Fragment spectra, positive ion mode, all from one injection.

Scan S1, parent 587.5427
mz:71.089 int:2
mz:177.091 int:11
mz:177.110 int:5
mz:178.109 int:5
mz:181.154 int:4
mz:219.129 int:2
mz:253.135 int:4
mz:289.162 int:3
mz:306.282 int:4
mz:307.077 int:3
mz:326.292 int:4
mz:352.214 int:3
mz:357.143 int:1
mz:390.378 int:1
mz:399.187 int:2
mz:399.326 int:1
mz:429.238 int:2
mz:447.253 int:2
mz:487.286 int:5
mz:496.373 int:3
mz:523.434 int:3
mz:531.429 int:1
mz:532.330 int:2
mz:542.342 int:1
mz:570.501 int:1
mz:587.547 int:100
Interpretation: Best ion formula, uncertain: C36H72N2NaO2+. Another ion of the same compound would help confirm this. It comes off at 3.0 min.

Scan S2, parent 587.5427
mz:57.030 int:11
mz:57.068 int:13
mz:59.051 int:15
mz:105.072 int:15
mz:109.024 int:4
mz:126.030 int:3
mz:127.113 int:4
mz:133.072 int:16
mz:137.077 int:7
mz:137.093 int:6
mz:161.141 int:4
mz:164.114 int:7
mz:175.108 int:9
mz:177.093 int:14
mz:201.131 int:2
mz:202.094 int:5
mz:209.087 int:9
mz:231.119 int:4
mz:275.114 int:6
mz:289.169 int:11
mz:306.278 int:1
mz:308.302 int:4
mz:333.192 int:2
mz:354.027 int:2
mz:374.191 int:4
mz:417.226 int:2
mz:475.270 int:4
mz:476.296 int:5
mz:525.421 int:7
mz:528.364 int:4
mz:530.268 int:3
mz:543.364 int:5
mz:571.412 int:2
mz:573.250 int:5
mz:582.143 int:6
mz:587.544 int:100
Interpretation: Best ion formula, uncertain: C36H72N2NaO2+. Another ion of the same compound would help confirm this. It comes off at 3.0 min.

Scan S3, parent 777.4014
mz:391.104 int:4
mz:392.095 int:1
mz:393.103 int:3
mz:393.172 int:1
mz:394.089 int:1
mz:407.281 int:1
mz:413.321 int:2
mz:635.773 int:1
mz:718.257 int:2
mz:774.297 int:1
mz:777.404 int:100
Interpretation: Best ion formula, uncertain: C39H62NaO14+. It comes off at 3.0 min.
Peak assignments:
  407.281 C24H39O5+
  777.404 C39H62NaO14+ precursor
Structure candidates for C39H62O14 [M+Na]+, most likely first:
  Pamaqueside, CC1CCC2(OC1)OC1CC3C4CCC5CC(OC6OC(CO)C(OC7OC(CO)C(O)C(O)C7O)C(O)C6O)CCC5(C)C4C(=O)CC3(C)C1C2C (0.30)
  not listed (0.70)

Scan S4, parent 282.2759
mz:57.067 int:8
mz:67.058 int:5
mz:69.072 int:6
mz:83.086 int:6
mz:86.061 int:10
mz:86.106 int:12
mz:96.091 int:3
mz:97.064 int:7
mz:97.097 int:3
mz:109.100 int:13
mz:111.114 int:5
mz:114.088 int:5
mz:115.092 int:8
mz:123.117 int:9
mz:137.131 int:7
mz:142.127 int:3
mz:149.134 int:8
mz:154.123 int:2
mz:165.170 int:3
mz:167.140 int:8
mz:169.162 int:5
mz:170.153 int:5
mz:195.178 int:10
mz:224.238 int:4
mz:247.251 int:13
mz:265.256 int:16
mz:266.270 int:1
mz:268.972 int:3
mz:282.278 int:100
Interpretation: Composition C18H36NO+; not identified further. This scan alone may not settle the call. It comes off at 3.0 min.

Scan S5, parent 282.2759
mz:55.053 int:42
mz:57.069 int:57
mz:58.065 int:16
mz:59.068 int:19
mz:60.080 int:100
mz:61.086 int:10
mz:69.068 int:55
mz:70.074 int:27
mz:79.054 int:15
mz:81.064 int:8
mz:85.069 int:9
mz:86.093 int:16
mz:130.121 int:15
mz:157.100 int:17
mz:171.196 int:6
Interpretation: Best ion formula, uncertain: C18H36NO+. It comes off at 3.0 min.
Peak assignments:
  55.053 C4H7+
  57.069 C4H9+
  58.065 C3H8N+
  60.080 C3H10N+
  69.068 C5H9+
  79.054 C6H7+
  130.121 C7H16NO+

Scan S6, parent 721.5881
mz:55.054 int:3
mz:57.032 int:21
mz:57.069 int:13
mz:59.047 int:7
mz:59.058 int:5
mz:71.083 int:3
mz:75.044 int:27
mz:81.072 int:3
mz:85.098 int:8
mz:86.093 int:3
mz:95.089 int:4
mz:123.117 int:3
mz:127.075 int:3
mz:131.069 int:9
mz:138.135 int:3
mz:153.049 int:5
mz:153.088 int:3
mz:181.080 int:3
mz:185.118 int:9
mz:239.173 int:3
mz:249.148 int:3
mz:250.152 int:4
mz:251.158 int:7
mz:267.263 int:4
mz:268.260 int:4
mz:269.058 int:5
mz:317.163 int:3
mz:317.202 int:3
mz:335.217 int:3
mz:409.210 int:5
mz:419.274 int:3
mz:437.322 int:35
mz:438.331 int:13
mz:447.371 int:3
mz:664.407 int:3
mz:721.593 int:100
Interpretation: Small ions: 123.117 C9H15+, 75.044 C3H7O2+, 57.069 C4H9+, 57.032 C3H5O+, 55.054 C4H7+. It comes off at 3.0 min.

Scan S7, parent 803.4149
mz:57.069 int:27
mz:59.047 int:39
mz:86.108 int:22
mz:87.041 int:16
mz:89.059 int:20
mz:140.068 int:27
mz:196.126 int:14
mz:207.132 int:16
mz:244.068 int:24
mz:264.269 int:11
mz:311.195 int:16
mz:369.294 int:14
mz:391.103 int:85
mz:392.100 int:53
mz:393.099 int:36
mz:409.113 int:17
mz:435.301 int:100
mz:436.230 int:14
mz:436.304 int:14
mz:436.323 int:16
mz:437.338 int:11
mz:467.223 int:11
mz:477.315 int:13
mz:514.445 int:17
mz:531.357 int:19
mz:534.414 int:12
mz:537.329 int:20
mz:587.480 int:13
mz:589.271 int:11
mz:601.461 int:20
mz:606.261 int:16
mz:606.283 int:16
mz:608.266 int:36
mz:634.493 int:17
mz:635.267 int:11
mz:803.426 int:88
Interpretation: Small ions: 89.059 C4H9O2+, 57.069 C4H9+. Commonly read as 89.059 (polyethylene glycol unit), though other structures fit. It comes off at 3.0 min.

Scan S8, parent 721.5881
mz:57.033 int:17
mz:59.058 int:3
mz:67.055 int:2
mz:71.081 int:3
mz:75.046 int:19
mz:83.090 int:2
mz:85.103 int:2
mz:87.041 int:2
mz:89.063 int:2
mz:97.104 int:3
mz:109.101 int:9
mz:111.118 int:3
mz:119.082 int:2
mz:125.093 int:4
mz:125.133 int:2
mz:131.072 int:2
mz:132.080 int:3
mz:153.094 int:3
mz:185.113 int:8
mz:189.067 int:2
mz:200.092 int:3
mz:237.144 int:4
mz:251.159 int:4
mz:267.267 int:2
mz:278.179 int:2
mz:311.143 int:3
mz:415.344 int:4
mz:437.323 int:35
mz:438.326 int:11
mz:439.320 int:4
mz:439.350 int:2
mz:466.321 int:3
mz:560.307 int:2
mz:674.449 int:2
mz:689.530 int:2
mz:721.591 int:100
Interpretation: Small ions: 125.133 C9H17+, 111.118 C8H15+, 57.033 C3H5O+. It comes off at 3.1 min.

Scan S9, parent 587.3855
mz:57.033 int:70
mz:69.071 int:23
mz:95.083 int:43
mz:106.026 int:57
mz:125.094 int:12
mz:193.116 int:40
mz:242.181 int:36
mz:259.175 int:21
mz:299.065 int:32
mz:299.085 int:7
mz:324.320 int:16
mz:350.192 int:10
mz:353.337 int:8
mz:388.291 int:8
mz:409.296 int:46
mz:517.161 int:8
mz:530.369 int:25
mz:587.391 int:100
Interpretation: Small ions: 69.071 C5H9+, 57.033 C3H5O+. It comes off at 3.1 min.

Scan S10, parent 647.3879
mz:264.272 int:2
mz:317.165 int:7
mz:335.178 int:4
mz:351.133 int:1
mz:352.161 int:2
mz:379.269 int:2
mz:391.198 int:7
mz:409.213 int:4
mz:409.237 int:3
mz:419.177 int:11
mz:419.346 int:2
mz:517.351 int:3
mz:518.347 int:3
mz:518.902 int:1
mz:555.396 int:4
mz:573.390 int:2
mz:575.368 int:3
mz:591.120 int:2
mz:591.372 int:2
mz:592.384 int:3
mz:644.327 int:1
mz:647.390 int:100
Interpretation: Precursor loses C2H2O3 to 573.390, C5H7NO3 to 518.347. It comes off at 3.1 min.

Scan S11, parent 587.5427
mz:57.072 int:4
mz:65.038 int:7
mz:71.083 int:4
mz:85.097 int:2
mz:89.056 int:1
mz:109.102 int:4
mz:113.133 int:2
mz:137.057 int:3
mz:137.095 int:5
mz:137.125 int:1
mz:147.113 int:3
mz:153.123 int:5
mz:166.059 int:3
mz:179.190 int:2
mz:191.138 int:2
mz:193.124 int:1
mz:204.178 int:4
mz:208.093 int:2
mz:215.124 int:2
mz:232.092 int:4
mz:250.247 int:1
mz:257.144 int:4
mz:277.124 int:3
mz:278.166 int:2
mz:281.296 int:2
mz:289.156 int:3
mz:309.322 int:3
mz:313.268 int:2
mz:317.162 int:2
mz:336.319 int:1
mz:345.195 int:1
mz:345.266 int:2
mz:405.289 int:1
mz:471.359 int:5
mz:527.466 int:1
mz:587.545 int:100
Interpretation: Composition C36H72N2NaO2+; not identified further. Another ion of the same compound would help confirm this. It comes off at 3.2 min.

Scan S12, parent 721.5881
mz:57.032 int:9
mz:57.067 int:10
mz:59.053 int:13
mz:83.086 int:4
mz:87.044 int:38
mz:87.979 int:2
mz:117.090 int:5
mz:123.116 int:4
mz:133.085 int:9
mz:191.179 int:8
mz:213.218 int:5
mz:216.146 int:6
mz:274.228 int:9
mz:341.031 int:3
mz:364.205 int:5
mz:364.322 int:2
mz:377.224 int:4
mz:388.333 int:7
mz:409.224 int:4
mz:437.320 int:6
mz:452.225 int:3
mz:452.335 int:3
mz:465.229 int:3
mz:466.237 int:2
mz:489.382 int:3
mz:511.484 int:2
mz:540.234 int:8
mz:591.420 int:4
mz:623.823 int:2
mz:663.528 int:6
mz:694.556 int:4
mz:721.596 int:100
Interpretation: Small ions: 87.044 C4H7O2+, 83.086 C6H11+. It comes off at 3.2 min.

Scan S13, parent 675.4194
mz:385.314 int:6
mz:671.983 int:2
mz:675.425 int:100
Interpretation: Best ion formula, uncertain: C40H60NaO7+. This scan alone may not settle the call. It comes off at 3.2 min.

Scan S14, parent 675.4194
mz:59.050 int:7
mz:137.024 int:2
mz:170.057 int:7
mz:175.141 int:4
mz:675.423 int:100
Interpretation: Likely formula C40H60O7 ([M+Na]+, ion C40H60NaO7+). This scan alone may not settle the call. It comes off at 3.2 min.
Peak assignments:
  59.050 C3H7O+
  137.024 C7H5O3+
  675.423 C40H60NaO7+ precursor

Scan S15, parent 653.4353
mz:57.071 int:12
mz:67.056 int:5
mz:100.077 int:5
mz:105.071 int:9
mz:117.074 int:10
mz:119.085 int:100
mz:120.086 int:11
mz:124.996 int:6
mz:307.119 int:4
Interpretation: Best ion formula, uncertain: C40H61O7+. Another ion of the same compound would help confirm this. It comes off at 3.2 min.
Peak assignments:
  57.071 C4H9+
  105.071 C8H9+
  119.085 C9H11+
  307.119 C16H19O6+

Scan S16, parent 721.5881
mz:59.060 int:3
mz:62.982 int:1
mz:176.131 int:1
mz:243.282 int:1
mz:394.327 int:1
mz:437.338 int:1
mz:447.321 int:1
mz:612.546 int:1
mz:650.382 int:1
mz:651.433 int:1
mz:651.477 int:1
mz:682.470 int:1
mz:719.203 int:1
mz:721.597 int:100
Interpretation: Best ion formula, uncertain: C51H77O2+. This scan alone may not settle the call. It comes off at 3.2 min.

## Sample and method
Species: Antarctic bacteria
Mass spectrometer: Agilent QTOF
Treatment: untreated control
Medium: M1
Dataset: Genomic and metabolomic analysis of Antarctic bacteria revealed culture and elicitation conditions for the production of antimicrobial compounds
